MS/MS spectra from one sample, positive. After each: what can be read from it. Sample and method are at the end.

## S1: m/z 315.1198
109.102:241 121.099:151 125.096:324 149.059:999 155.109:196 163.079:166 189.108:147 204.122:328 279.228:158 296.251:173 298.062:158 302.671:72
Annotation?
[M+H]+ of C18H18O5; best candidate, uncertain: Diethylene glycol dibenzoate, O=C(OCCOCCOC(=O)c1ccccc1)c1ccccc1. A better scan would help confirm this. (p = 0.70). Eluted at 5.3 min.
Ranked candidates for C18H18O5 [M+H]+: Diethylene glycol dibenzoate, O=C(OCCOCCOC(=O)c1ccccc1)c1ccccc1: 70%; none of these: 30%
Peak assignments: m/z 109.102 C8H13+; m/z 125.096 C8H13O+ (C10H6O4 lost); m/z 149.059 C9H9O2+ (C9H10O3 lost)

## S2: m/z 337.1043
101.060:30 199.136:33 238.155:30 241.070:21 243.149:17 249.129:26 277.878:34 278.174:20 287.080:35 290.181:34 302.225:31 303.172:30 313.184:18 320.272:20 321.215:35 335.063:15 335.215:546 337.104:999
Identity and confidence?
Best ion formula, uncertain: C18H18NaO5+. Another ion of the same compound would help confirm this. Eluted at 5.4 min.

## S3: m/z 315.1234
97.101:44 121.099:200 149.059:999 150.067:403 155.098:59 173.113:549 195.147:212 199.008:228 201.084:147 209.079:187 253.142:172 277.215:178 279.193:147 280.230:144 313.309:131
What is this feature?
Best ion formula, uncertain: C18H19O5+. A better scan would help confirm this. Eluted at 5.4 min.

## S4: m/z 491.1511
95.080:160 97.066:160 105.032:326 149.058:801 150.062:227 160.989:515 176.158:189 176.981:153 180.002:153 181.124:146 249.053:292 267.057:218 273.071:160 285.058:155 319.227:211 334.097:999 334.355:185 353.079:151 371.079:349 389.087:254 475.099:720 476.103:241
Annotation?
Best ion formula, uncertain: C24H27O11+. A better scan would help confirm this. Some main peaks are unassigned, so the spectrum may be mixed. Eluted at 5.4 min.

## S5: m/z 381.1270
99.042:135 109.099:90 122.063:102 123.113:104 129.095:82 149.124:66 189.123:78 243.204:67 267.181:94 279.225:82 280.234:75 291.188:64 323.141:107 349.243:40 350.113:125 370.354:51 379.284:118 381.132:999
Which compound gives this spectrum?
Best ion formula, uncertain: C20H22NaO6+. A better scan would help confirm this. Eluted at 5.5 min.

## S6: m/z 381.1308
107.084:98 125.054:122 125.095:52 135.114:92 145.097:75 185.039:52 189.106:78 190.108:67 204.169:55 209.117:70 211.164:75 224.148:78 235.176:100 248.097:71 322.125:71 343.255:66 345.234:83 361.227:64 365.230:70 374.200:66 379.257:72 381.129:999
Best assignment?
Best ion formula, uncertain: C20H22NaO6+. A better scan would help confirm this. Eluted at 5.5 min.

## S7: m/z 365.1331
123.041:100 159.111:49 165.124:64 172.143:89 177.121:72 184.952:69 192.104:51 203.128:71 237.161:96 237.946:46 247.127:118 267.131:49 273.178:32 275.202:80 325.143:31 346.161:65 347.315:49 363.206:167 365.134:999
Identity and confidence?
Best ion formula, uncertain: C20H22NaO5+. Another ion of the same compound would help confirm this. Eluted at 5.5 min.

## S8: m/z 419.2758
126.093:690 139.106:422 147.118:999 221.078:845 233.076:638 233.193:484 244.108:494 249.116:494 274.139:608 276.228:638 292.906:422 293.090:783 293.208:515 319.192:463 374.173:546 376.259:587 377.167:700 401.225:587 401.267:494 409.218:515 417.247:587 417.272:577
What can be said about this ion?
Best ion formula, uncertain: C25H39O5+. A better scan would help confirm this. Some main peaks are unassigned, so the spectrum may be mixed. Eluted at 5.5 min.

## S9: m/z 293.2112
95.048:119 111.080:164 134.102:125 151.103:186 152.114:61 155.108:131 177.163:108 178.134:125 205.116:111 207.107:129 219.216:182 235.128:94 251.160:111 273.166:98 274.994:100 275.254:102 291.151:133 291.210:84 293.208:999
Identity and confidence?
Composition C18H29O3+; not identified further. A better scan would help confirm this. Eluted at 5.7 min.

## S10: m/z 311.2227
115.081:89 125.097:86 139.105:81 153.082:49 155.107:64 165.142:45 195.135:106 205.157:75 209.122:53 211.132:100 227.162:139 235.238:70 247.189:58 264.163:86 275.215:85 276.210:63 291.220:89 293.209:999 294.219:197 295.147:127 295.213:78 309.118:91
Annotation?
C18H31O4+; most likely C18H30O4 as [M+H]+. No structure assigned. (p = 0.73). Eluted at 5.7 min.
Peak assignments: m/z 125.097 C8H13O+ (C10H18O3 lost); m/z 155.107 C9H15O2+ (C9H16O2 lost); m/z 205.157 C14H21O+ (C4H10O3 lost); m/z 211.132 C12H19O3+ (C6H12O lost); m/z 247.189 C13H27O4+ (C5H4 lost); m/z 293.209 C18H29O3+ (H2O lost)

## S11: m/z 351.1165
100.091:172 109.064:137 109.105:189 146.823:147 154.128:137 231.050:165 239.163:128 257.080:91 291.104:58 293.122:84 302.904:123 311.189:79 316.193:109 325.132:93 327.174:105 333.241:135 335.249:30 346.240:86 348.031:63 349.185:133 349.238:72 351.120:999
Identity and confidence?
Best ion formula, uncertain: C19H20NaO5+. Another ion of the same compound would help confirm this. Eluted at 5.8 min.

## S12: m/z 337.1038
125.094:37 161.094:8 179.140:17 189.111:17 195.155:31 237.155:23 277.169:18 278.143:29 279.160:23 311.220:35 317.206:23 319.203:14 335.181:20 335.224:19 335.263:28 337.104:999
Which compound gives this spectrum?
Best ion formula, uncertain: C18H18NaO5+. Another ion of the same compound would help confirm this. Eluted at 5.9 min.

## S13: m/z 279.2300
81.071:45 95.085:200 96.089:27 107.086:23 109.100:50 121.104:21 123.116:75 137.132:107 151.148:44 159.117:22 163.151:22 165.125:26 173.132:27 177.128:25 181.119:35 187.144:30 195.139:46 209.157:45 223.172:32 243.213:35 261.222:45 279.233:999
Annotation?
Composition C18H31O2+; not identified further. Likely class: Fatty Acyls. (p = 1.00). Eluted at 5.9 min.
Peak assignments: m/z 81.071 C6H9+ (C12H22O2 lost); m/z 95.085 C7H11+ (C11H20O2 lost); m/z 107.086 C8H11+ (C10H20O2 lost); m/z 109.100 C8H13+ (C10H18O2 lost); m/z 123.116 C9H15+ (C9H16O2 lost); m/z 137.132 C10H17+ (C8H14O2 lost); m/z 151.148 C11H19+ (C7H12O2 lost); m/z 177.128 C12H17O+ (C6H14O lost); m/z 195.139 C12H19O2+ (C6H12 lost); m/z 261.222 C18H29O+ (H2O lost); m/z 279.233 C18H31O2+ precursor

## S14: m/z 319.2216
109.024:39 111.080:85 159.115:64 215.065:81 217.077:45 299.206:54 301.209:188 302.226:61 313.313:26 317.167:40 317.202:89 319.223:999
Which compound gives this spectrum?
Composition C18H32NaO3+; not identified further. A better scan would help confirm this. Eluted at 6.0 min.

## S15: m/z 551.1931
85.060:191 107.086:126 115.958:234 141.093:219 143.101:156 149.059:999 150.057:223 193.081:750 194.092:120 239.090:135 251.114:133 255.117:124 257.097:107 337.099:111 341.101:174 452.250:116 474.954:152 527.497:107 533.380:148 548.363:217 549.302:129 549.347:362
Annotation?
Composition C30H31O10+; not identified further. A better scan would help confirm this. Some main peaks are unassigned, so the spectrum may be mixed. Eluted at 6.0 min.

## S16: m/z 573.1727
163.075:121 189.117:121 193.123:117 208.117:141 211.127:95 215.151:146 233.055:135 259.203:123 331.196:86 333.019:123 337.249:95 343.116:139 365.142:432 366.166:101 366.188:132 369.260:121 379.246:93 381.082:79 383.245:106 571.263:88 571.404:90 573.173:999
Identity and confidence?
Composition C30H30NaO10+; not identified further. Another ion of the same compound would help confirm this. Eluted at 6.1 min.

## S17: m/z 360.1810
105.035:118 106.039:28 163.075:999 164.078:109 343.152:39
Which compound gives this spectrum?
[M+NH4]+ of C20H22O5; best candidate, uncertain: Di(propylene glycol) dibenzoate, CC(COCC(C)OC(=O)c1ccccc1)OC(=O)c1ccccc1. Likely class: Benzene and substituted derivatives. (p = 0.63). Eluted at 6.1 min.
Ranked candidates for C20H22O5 [M+NH4]+: Di(propylene glycol) dibenzoate, CC(COCC(C)OC(=O)c1ccccc1)OC(=O)c1ccccc1: 63%; 2-(2-benzoyloxypropoxy)propyl benzoate, CC(COC(=O)c1ccccc1)OCC(C)OC(=O)c1ccccc1: 14%; 2-(1-benzoyloxypropan-2-yloxy)propyl benzoate, CC(COC(=O)c1ccccc1)OC(C)COC(=O)c1ccccc1: 6%; 3-(3-benzoyloxypropoxy)propyl benzoate, O=C(OCCCOCCCOC(=O)c1ccccc1)c1ccccc1: 4%; none of these: 13%
Peak assignments: m/z 163.075 C10H11O2+ (C10H15NO3 lost)

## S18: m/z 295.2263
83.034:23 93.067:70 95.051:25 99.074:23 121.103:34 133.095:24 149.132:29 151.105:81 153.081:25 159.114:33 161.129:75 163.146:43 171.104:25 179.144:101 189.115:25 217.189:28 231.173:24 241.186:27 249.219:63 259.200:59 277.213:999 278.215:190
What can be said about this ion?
Composition C18H31O3+; not identified further. A better scan would help confirm this. Eluted at 6.1 min.

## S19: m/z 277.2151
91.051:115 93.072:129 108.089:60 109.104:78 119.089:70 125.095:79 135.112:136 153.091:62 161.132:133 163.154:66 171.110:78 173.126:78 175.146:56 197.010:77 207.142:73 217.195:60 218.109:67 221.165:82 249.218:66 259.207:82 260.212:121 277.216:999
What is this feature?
Best ion formula, uncertain: C18H29O2+. Eluted at 6.1 min.

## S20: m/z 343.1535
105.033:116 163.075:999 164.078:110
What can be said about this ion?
[M+H]+ of C20H22O5; best candidate, uncertain: Di(propylene glycol) dibenzoate, CC(COCC(C)OC(=O)c1ccccc1)OC(=O)c1ccccc1. Likely class: Benzene and substituted derivatives. (p = 0.61). Eluted at 6.2 min.
Ranked candidates for C20H22O5 [M+H]+: Di(propylene glycol) dibenzoate, CC(COCC(C)OC(=O)c1ccccc1)OC(=O)c1ccccc1: 61%; 2-(2-benzoyloxypropoxy)propyl benzoate, CC(COC(=O)c1ccccc1)OCC(C)OC(=O)c1ccccc1: 11%; 3-(3-benzoyloxypropoxy)propyl benzoate, O=C(OCCCOCCCOC(=O)c1ccccc1)c1ccccc1: 10%; 2-(1-benzoyloxypropan-2-yloxy)propyl benzoate, CC(COC(=O)c1ccccc1)OC(C)COC(=O)c1ccccc1: 9%; none of these: 9%
Peak assignments: m/z 105.033 C7H5O+; m/z 163.075 C10H11O2+ (C10H12O3 lost)

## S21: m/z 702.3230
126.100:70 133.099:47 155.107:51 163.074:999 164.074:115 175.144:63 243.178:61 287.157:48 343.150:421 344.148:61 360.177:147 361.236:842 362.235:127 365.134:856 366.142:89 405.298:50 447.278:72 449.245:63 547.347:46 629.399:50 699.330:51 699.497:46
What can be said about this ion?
Best ion formula, uncertain: C40H48NO10+. Another ion of the same compound would help confirm this. (p = 0.55). Eluted at 6.2 min.
Peak assignments: m/z 155.107 C9H15O2+; m/z 163.074 C10H11O2+; m/z 343.150 C27H19+; m/z 344.148 C19H22NO5+; m/z 361.236 C22H33O4+; m/z 362.235 C21H32NO4+; m/z 365.134 C29H17+; m/z 366.142 C14H24NO10+; m/z 449.245 C32H33O2+

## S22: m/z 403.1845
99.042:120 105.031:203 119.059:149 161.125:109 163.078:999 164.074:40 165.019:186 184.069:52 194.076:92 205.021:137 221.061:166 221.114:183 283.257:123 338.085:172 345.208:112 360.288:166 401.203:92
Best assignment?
Best ion formula, uncertain: C21H27N2O6+. A better scan would help confirm this. Some main peaks are unassigned, so the spectrum may be mixed. Eluted at 6.2 min.

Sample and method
MS platform: maXis
Study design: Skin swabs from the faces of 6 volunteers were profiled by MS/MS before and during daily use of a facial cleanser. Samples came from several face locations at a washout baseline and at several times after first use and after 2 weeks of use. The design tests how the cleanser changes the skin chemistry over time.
Run type: blank
Title: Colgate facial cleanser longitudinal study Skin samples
